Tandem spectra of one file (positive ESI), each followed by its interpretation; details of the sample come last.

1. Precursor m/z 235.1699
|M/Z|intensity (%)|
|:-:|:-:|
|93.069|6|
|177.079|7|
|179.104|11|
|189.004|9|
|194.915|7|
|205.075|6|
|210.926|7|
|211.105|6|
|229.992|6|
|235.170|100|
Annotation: Best ion formula, uncertain: C15H23O2+. This scan alone may not settle the call. Retention time: 5.7 min.

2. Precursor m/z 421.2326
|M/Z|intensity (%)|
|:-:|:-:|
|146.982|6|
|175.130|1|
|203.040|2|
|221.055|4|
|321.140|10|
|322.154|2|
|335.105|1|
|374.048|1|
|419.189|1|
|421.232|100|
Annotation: Composition C18H39NaO7P+; not identified further. This scan alone may not settle the call. Retention time: 5.9 min.

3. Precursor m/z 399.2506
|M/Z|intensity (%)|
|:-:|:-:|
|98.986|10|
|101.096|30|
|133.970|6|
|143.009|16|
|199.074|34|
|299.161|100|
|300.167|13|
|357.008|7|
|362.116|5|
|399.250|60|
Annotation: Tentatively Tri(butoxyethyl)phosphate, CCCCOCCOP(=O)(OCCOCCCC)OCCOCCCC or a related isomer (C18H39O7P, [M+H]+). Likely class: Organic phosphoric acids and derivatives. This scan alone may not settle the call. Estimated probability 0.65. Retention time: 5.9 min.
Fragment ions: 399.250 precursor; 299.161 C12H28O6P+; 199.074 C6H16O5P+; 101.096 C6H13O+
Chance of each structure for C18H39O7P [M+H]+: Tri(butoxyethyl)phosphate, CCCCOCCOP(=O)(OCCOCCCC)OCCOCCCC: 0.67; tris[1-(2-methylpropoxy)ethyl] phosphate, CC(C)COC(C)OP(=O)(OC(C)OCC(C)C)OC(C)OCC(C)C: 0.06; not listed: 0.27

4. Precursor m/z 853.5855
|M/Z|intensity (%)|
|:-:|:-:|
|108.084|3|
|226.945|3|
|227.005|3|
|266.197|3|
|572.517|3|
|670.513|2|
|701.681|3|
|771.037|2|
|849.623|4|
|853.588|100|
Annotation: Composition C42H86NaO15+; not identified further. This ion alone may not settle the call. Retention time: 5.9 min.

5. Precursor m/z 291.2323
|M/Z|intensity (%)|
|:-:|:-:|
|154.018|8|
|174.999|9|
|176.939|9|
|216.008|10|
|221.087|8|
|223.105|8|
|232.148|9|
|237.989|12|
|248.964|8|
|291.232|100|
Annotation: Best ion formula, uncertain: C19H31O2+. This scan alone may not settle the call. Retention time: 6.0 min.

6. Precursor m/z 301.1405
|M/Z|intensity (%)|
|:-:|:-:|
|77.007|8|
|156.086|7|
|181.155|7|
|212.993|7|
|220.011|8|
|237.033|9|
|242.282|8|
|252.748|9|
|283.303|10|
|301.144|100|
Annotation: Best ion formula, uncertain: C16H22NaO4+. This scan alone may not settle the call. Retention time: 6.1 min.

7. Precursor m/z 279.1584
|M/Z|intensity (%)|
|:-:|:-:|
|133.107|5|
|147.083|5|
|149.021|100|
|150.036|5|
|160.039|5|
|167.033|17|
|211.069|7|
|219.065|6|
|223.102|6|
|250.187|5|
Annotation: C16H23O4+; most likely C16H22O4 as [M+H]+. No structure assigned. Some main peaks are unassigned, so the spectrum may be mixed. Retention time: 6.1 min.

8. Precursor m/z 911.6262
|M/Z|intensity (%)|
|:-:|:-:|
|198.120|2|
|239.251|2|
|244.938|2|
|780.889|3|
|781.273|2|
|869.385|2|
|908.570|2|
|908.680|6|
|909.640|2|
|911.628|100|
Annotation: Composition C45H92NaO16+; not identified further. This ion alone may not settle the call. Retention time: 6.2 min.

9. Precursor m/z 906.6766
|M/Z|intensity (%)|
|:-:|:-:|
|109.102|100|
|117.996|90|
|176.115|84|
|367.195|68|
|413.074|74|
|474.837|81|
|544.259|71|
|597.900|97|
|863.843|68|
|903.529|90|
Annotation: Best ion formula, uncertain: C45H96NO16+. This ion alone may not settle the call. Some main peaks are unassigned, so the spectrum may be mixed. Retention time: 6.2 min.

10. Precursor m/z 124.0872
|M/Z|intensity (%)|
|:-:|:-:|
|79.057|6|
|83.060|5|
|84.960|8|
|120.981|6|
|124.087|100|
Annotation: Best ion formula, uncertain: C6H10N3+. Retention time: 6.3 min.

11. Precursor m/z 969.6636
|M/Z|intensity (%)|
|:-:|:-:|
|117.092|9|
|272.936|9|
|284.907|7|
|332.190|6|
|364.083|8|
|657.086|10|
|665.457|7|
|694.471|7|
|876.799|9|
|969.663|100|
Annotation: Best ion formula, uncertain: C48H98NaO17+. This ion alone may not settle the call. Retention time: 6.4 min.

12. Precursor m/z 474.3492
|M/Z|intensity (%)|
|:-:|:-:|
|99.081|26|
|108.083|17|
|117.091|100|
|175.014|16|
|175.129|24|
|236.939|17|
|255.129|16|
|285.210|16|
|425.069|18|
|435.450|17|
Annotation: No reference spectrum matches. No formula scored well. By mass alone: 99.081 C6H11O+. Retention time: 6.4 min.

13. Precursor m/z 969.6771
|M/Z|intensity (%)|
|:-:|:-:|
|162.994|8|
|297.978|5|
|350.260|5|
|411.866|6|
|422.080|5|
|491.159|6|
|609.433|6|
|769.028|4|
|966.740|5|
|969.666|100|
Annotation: Best ion formula, uncertain: C48H98NaO17+. This ion alone may not settle the call. Retention time: 6.4 min.

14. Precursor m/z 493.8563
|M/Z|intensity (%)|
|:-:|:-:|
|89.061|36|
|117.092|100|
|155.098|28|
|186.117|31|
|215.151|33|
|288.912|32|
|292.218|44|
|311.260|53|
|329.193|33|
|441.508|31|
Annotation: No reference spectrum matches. No formula scored well. By mass alone: 117.092 C6H13O2+, 89.061 C4H9O2+. Commonly read as 89.061 (polyethylene glycol unit), though other structures fit. Retention time: 6.4 min.

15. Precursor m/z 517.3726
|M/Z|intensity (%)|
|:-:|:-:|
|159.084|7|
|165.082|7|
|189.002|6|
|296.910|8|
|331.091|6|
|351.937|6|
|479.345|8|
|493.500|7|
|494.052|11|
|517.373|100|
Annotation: Composition C26H54NaO8+; not identified further. This ion alone may not settle the call. Retention time: 6.5 min.

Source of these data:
MS platform: impact
Run type: blank
Method: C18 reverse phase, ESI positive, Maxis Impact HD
Project: Malawi Legume Study
Tags: Stool, metabolomics
